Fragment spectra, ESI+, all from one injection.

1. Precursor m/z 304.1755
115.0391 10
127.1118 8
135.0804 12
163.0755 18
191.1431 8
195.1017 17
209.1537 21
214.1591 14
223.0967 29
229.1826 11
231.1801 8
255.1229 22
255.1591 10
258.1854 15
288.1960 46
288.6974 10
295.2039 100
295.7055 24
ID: Low-mass fragments fit 127.1118 C8H15O+, 115.0391 C5H7O3+. Elutes at 8.7 min.

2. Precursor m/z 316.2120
83.0857 18 C6H11+
97.1012 61 C7H13+
107.0855 17 C8H11+
114.0914 34 C6H12NO+
125.0961 96 C8H13O+
151.1118 18 C10H15O+
157.1225 76 C9H17O2+
175.0755 24
189.1273 18 C13H17O+
203.1433 30 C14H19O+
207.1015 34
207.1376 15 C13H19O2+
221.1538 40 C14H21O2+ loss of C2H9NO3
231.1381 48 C15H19O2+ loss of CH11NO3
235.0965 23
249.1487 92 C15H21O3+ loss of CH9NO2
267.1235 23
267.1593 100 C15H23O4+ loss of CH7NO
ID: Best ion formula, uncertain: C16H30NO5+. Elutes at 9.0 min.

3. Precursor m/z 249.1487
95.0856 10 C7H11+
105.0700 8 C8H9+
109.1013 9 C8H13+
119.0856 13 C9H11+
133.1013 58 C10H13+
137.0599 8 C8H9O2+
147.1169 37 C11H15+
151.0754 8 C9H11O2+ loss of C6H10O
161.1327 15 C12H17+ loss of C3H4O3
175.0755 8 C11H11O2+ loss of C4H10O
175.1120 16 C12H15O+ loss of C3H6O2
189.0911 9 C12H13O2+ loss of C3H8O
189.1276 20 C13H17O+ loss of C2H4O2
203.1797 100
217.0867 12
217.1225 14 C14H17O2+ loss of CH4O
231.1746 16
249.1492 18 C15H21O3+ precursor
ID: Ion formula C15H21O3+; adduct and structure open. Elutes at 9.4 min.

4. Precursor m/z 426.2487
101.0598 44 C5H9O2+
271.1333 52
285.1485 51
299.1280 67
299.1643 64 C19H23O3+
313.1801 49 C20H25O3+
317.1380 57
327.1592 57 C20H23O4+ loss of C2H13NO3
331.1540 83 C19H23O5+ loss of C3H13NO2
341.1754 49 C21H25O4+ loss of CH11NO3
349.1648 56 C19H25O6+ loss of C3H11NO
359.1481 56
359.1860 94 C21H27O5+ loss of CH9NO2
377.1591 100
377.1979 50
391.1744 59
391.2126 54 C22H31O6+ loss of H2O + NH3
409.1812 55
ID: Ion C22H36NO7+, likely [M+NH4]+ of C22H32O7; structure open. Elutes at 8.7 min.

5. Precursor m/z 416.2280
109.0649 24 C7H9O+
115.0756 36 C6H11O2+
123.0805 23 C8H11O+
149.0236 100 C8H5O3+
229.1227 33
247.1332 24
257.1179 35
271.1327 28 C17H19O3+
275.1281 28
289.1437 51 C17H21O4+
307.1541 28 C17H23O5+
317.1387 36 C18H21O5+ loss of C2H13NO3
321.1701 40 C18H25O5+ loss of C2H9NO3
335.1491 34 C18H23O6+ loss of C2H11NO2
349.1646 59 C19H25O6+ loss of CH9NO2
367.1381 25
367.1757 46 C19H27O7+ loss of CH7NO
381.1945 27
ID: Ion C20H34NO8+, likely [M+NH4]+ of C20H30O8; structure open. Elutes at 8.6 min.

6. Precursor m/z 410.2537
95.0856 38 C7H11+
107.0857 38 C8H11+
255.1382 46
269.1540 36
273.1480 34
283.1329 45
297.1487 42 C19H21O3+
301.1437 45
315.1593 76 C19H23O4+ loss of C3H13NO2
319.1543 38
329.1751 38 C20H25O4+ loss of C2H11NO2
333.1699 48 C19H25O5+ loss of C3H11NO
343.1541 69
343.1906 33 C21H27O4+ loss of CH9NO2
347.1855 37 C20H27O5+ loss of C2H9NO
361.1648 89
375.1803 100
393.1911 76
ID: Ion formula C22H36NO6+; adduct and structure open. This ion alone may not settle the call. Elutes at 8.6 min.

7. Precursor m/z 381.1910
83.0494 62 C5H7O+
95.0493 44 C6H7O+
105.0700 44 C8H9+
107.0857 51 C8H11+
133.1012 48 C10H13+
149.0961 44 C10H13O+
161.0962 44 C11H13O+
210.1853 63
215.1074 45 C14H15O2+
229.1226 58 C15H17O2+
257.1173 69
271.1329 53 C17H19O3+
275.1278 100 C16H19O4+
289.1433 57 C17H21O4+ loss of C3H8O3
317.1382 46 C18H21O5+ loss of C2H8O2
331.1537 48 C19H23O5+ loss of CH6O2
349.1646 51 C19H25O6+ loss of CH4O
381.1916 48 C20H29O7+ precursor
ID: Ion C20H29O7+, likely [M+H]+ of C20H28O7; structure open. Elutes at 9.0 min.

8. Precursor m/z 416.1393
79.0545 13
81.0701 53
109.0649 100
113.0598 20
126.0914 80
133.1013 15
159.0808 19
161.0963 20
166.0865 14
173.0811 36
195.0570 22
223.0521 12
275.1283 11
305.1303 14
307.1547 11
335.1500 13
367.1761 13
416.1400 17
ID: Low-mass fragments fit 173.0811 C8H13O4+, 166.0865 C9H12NO2+, 133.1013 C10H13+, 126.0914 C7H12NO+, 113.0598 C6H9O2+, 109.0649 C7H9O+, 81.0701 C6H9+, 79.0545 C6H7+. Elutes at 9.3 min.

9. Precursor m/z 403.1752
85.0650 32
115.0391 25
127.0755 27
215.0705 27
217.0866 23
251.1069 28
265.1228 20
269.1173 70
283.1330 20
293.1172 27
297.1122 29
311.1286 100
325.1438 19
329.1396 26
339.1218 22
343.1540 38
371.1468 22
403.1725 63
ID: Losses from the precursor: C2H4O2 to 343.1540. Ranked ion formulas (unconfirmed): C22H27O7+ (score 0.80, explains 86%). Top candidate: [M+H]+ of C22H26O7. Under C22H27O7+: fragment formulas: 343.1540 C20H23O5+, 325.1438 C20H21O4+, 311.1286 C19H19O4+, 297.1122 C18H17O4+, 293.1172 C19H17O3+, 283.1330 C18H19O3+, 269.1173 C17H17O3+, 265.1228 C18H17O2+, 251.1069 C17H15O2+, 217.0866 C13H13O3+, 215.0705 C13H11O3+, 127.0755 C7H11O2+, 115.0391 C5H7O3+, 85.0650 C5H9O+. Elutes at 9.1 min.

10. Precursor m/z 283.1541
109.1013 15 C8H13+
131.0857 27 C10H11+
145.1013 21 C11H13+
149.0962 16 C10H13O+
155.0856 24 C12H11+
159.0806 41
173.0963 79 C12H13O+
177.0911 15 C11H13O2+
191.0704 36
191.1068 34 C12H15O2+ loss of C3H8O3
191.1429 13 C13H19O+ loss of C2H4O4
201.0911 100 C13H13O2+ loss of C2H10O3
205.1224 14 C13H17O2+ loss of C2H6O3
219.1018 42 C13H15O3+ loss of C2H8O2
233.1176 38 C14H17O3+ loss of CH6O2
233.1532 15
251.1281 17 C14H19O4+ loss of CH4O
265.1806 12
ID: Ion C15H23O5+, likely [M+H]+ of C15H22O5; structure open. Elutes at 9.0 min.

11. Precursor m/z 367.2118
81.0701 4 C6H9+
83.0857 7 C6H11+
93.0700 16 C7H9+
95.0492 12 C6H7O+
95.0856 12 C7H11+
97.0649 9 C6H9O+
109.0649 7 C7H9O+
111.0805 38 C7H11O+
115.0755 3
121.0649 6 C8H9O+
125.0962 6 C8H13O+
139.0754 100 C8H11O2+
145.1012 5 C11H13+
159.1172 3
171.1017 81 C9H15O3+
219.1376 3
243.1383 3
317.1750 3
ID: Ion C20H31O6+, likely [M+H]+ of C20H30O6; structure open. Elutes at 8.8 min.

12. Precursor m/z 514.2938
93.0701 13 C7H9+
95.0491 7 C6H7O+
95.0855 8 C7H11+
107.0857 9 C8H11+
109.0650 7 C7H9O+
112.1122 100 C7H14N+
119.0859 8 C9H11+
123.0807 8 C8H11O+
126.1278 7 C8H16N+
135.0804 7 C9H11O+
137.0961 7 C9H13O+
164.1437 8 C11H18N+
184.0734 22 C5H15NO4P+
398.3062 29
416.3177 10
478.2736 7
496.2830 73 C26H43NO6P+ loss of H2O
514.2968 41 C26H45NO7P+ precursor
ID: Tentatively the lipid LPC 18:5 (C26H44NO7P, [M+H]+). This scan alone may not settle the call. Elutes at 9.4 min.

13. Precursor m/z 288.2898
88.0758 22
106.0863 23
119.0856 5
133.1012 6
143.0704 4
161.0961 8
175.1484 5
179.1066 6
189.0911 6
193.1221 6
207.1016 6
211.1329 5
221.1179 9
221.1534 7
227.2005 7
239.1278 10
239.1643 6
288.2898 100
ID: Ion formula C17H38NO2+; adduct and structure open. Elutes at 9.0 min.

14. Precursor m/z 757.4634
93.0701 1
95.0493 1 C6H7O+
95.0856 1
98.0966 1
112.1122 2 C7H14N+
121.0647 1
123.0805 1
131.0854 1
145.1017 1
248.2017 2 C16H26NO+
308.2236 1
643.4125 1 C40H55N2O5+
661.4230 4 C40H57N2O6+ loss of C2H8O4
679.4329 12 C40H59N2O7+ loss of C2H6O3
697.4429 26 C40H61N2O8+ loss of C2H4O2
721.4440 1
739.4537 9 C42H63N2O9+ loss of H2O
757.4642 100 C42H65N2O10+ precursor
ID: Ion C42H65N2O10+, likely [M+H]+ of C42H64N2O10; structure open. Elutes at 9.2 min.
Possible structures for C42H64N2O10 [M+H]+ (probability): CNCCNCC1(O)C2OC(=O)C=C2C2C(CC3(O)C2(C)CCC2C3(O)CC3CC(C(C)C4CCCC4)CCC4C(O)CCC2(C=O)C34OC(C)=O)C1O (in silico) 5% | CNCCNCC1(O)C2OC(=O)C=C2C2C(CC3(OC(C)=O)C2(C)CCC2C3(O)CC3CC(C(C)C4CCCC4)CCC4C(O)CCC2(C=O)C34O)C1O (in silico) 3% | CNCCNCC1(O)C2OC(=O)C=C2C2C(CC3(O)C2(C)CCC2C3(O)CC3CC(C(C)C4CCCC4)CCC4C(OC(C)=O)CCC2(C=O)C34O)C1O (in silico) 3% | something else 89%

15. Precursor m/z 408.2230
85.0649 17 C5H9O+
97.1013 22 C7H13+
107.0855 23 C8H11+
115.0390 69 C5H7O3+
125.0963 33 C8H13O+
135.0803 20 C9H11O+
187.0966 41 C9H15O4+
203.1278 21 C10H19O4+
259.1532 30 C13H23O5+
313.1431 16
313.1796 18
331.1536 17
341.1754 17
359.1479 21
359.1891 18
373.1918 100
391.1694 25
391.2189 27
ID: Ion C18H34NO9+, likely [M+NH4]+ of C18H30O9; structure open. Elutes at 8.7 min.

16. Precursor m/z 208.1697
79.0544 21 C6H7+
81.0702 33 C6H9+
84.9599 90
93.0701 31 C7H9+
95.0855 28 C7H11+
96.0807 20 C6H10N+
102.9702 19
107.0857 30 C8H11+
110.0969 28 C7H12N+ loss of C6H10O
121.1010 25 C9H13+ loss of C4H9NO
124.1122 35 C8H14N+ loss of C5H8O
125.9864 22
138.1277 24 C9H16N+ loss of C4H6O
143.9971 40
152.1070 15 C9H14NO+ loss of C4H8
176.0794 20
180.1749 100 C12H22N+ loss of CO
208.1694 43 C13H22NO+ precursor
ID: Best ion formula, uncertain: C13H22NO+. Elutes at 9.2 min.
Possible structures for C13H23NO2 [M+H-H2O]+ (probability): 12-cyanododecanoic acid, N#CCCCCCCCCCCCC(=O)O 12% | something else 88%

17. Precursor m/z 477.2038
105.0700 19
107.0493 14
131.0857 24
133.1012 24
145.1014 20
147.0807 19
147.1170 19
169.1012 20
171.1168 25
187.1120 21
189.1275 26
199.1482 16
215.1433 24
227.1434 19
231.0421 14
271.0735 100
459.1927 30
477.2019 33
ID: Losses from the precursor: H2O to 459.1927. Ranked ion formulas (unconfirmed): C25H34O7P+ (score 0.79, explains 100%). Top candidate: [M+H]+ of C25H33O7P. Under C25H34O7P+: main product ions: 459.1927 C25H32O6P+, 271.0735 C12H16O5P+, 231.0421 C9H12O5P+, 227.1434 C16H19O+, 215.1433 C15H19O+, 199.1482 C15H19+, 189.1275 C13H17O+, 187.1120 C13H15O+, 171.1168 C13H15+, 169.1012 C13H13+, 147.1170 C11H15+, 147.0807 C10H11O+, 145.1014 C11H13+, 133.1012 C10H13+, 131.0857 C10H11+, 107.0493 C7H7O+, 105.0700 C8H9+. Elutes at 9.0 min.

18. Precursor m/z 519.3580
214.1590 18 C15H20N+
229.1826 12 C16H23N+•
256.2060 8 C18H26N+
324.2687 4 C23H34N+
475.3686 100 C32H47N2O+ loss of CO2
519.3581 58 C33H47N2O3+ precursor
ID: Ion C33H47N2O3+, likely [M+H]+ of C33H46N2O3; structure open. Elutes at 8.5 min.

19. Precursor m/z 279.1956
107.0856 11 C8H11+
135.0805 10 C9H11O+
145.1013 19 C11H13+
149.0963 35 C10H13O+
159.1170 16 C12H15+
163.1119 19 C11H15O+
187.1118 10
191.1068 14 C12H15O2+ loss of C5H12O
201.1274 10 C14H17O+ loss of C3H10O2
203.1433 11 C14H19O+ loss of C3H8O2
205.1589 24 C14H21O+ loss of C3H6O2
219.1383 13 C14H19O2+ loss of C3H8O
219.1742 13 C15H23O+ loss of C2H4O2
223.1331 13 C13H19O3+ loss of C4H8
247.0964 39
247.1327 20
247.1691 36 C16H23O2+ loss of CH4O
279.1953 100 C17H27O3+ precursor
ID: Ion formula C17H27O3+; adduct and structure open. Elutes at 8.6 min.

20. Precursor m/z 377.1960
93.0701 32 C7H9+
95.0492 26 C6H7O+
95.0857 29 C7H11+
107.0856 31 C8H11+
109.1014 28 C8H13+
119.0855 28 C9H11+
145.1012 31 C11H13+
173.0961 33 C12H13O+
222.9813 66
267.1383 27 C18H19O2+
285.1490 39 C18H21O3+ loss of C3H8O3
299.1644 40 C19H23O3+ loss of C2H6O3
303.8981 100
317.1755 33 C19H25O4+ loss of C2H4O2
327.1592 32 C20H23O4+ loss of CH6O2
345.1703 46 C20H25O5+ loss of CH4O
359.1856 37 C21H27O5+ loss of H2O
377.1949 82 C21H29O6+ precursor
ID: Ion C21H29O6+, likely [M+H]+ of C21H28O6; structure open. Elutes at 9.0 min.

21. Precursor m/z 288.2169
88.0758 91
95.0857 10 C7H11+
106.0863 100
119.0857 12 C9H11+
133.1012 15 C10H13+
135.1169 11 C10H15+
161.0963 20
175.1483 11 C13H19+
179.1069 17
189.0913 11
193.1224 19 C12H17O2+ loss of C3H13NO2
207.1016 14
221.1180 24
221.1535 21 C14H21O2+ loss of CH9NO2
227.2008 36 C14H27O2+ loss of CH3NO2
239.1279 25
239.1645 22 C14H23O3+ loss of CH7NO
274.1646 10
ID: Best ion formula, uncertain: C15H30NO4+. Elutes at 9.0 min.

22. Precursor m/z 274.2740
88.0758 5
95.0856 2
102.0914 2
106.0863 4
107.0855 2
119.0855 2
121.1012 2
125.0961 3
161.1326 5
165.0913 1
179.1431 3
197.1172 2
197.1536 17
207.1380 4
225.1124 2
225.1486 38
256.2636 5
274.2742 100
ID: Ion formula C16H36NO2+; adduct and structure open. Elutes at 8.5 min.

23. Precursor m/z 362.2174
81.0702 18 C6H9+
93.0699 19 C7H9+
107.0856 20 C8H11+
109.1013 21 C8H13+
115.0391 100 C5H7O3+
153.0910 23 C9H13O2+
155.1068 17 C9H15O2+
173.1176 21 C9H17O3+
185.1175 29 C10H17O3+
187.1331 17 C10H19O3+
203.1069 19
221.1170 23
249.1118 33 C14H17O4+
263.1281 22 C15H19O4+ loss of C2H13NO3
277.2164 16
281.1384 28 C15H21O5+ loss of C2H11NO2
295.1555 35
299.1863 22 C16H27O5+ loss of CH5NO2
ID: Best ion formula, uncertain: C17H32NO7+. Elutes at 9.1 min.

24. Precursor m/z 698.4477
81.0701 9 C6H9+
93.0702 11 C7H9+
95.0494 9 C6H7O+
95.0856 10 C7H11+
97.0649 8 C6H9O+
105.0700 12 C8H9+
107.0856 12 C8H11+
109.0650 11 C7H9O+
109.1009 8 C8H13+
119.0855 11 C9H11+
121.1013 11 C9H13+
133.1014 9 C10H13+
135.0806 10 C9H11O+
147.1172 9 C11H15+
149.0960 9 C10H13O+
159.1172 8 C12H15+
536.3945 10 C31H54NO6+
698.4504 100 C37H64NO11+ precursor
ID: Best ion formula, uncertain: C37H64NO11+. Elutes at 9.3 min.

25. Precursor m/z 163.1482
79.0545 10 C6H7+ loss of C6H12
81.0701 15 C6H9+ loss of C6H10
91.0543 13 C7H7+ loss of C5H12
93.0700 21 C7H9+ loss of C5H10
95.0493 4
95.0856 13 C7H11+ loss of C5H8
105.0336 100
105.0699 6 C8H9+ loss of C4H10
107.0857 31 C8H11+ loss of C4H8
117.0700 6
119.0857 4 C9H11+ loss of C3H8
121.0648 4
121.1013 30 C9H13+ loss of C3H6
131.0856 18
135.0806 13
135.1169 11 C10H15+ loss of C2H4
145.1016 8
163.1483 46 C12H19+ precursor
ID: Best ion formula, uncertain: C12H19+. May be an in-source fragment. Elutes at 9.2 min.

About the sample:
Acquired on: Q Exactive
Sample metadata: material: DOM standard; run type: standard
Project: Moorea2021 Diel PearlJam Recharge
Accession: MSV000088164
